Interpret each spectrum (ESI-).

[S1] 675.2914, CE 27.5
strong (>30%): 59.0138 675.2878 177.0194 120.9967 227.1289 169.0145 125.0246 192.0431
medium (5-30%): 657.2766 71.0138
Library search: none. Formula: undetermined. Low-mass fragments fit 125.0246 C6H5O3-, 71.0138 C3H3O2-, 59.0138 C2H3O2-.

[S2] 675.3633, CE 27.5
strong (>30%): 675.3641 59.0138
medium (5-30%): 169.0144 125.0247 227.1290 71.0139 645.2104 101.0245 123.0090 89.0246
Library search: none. Tentative formulas, best first: C39H51N2O8-, score 0.19. Low-mass fragments fit 125.0247 C6H5O3-, 101.0245 C4H5O3-, 89.0246 C3H5O3-, 71.0139 C3H3O2-, 59.0138 C2H3O2-.

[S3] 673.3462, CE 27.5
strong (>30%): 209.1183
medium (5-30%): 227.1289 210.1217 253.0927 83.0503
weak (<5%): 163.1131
Probably MGDG 24:4;O4, C33H54O14, as [M-H]-.

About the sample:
Study organism: Quercus aliena var. acutiserrata
Instrument: Q Exactive
Dataset: Reference metabolome of Quercus aliena var. acutiserrata, several tissues, redundant spectra removed
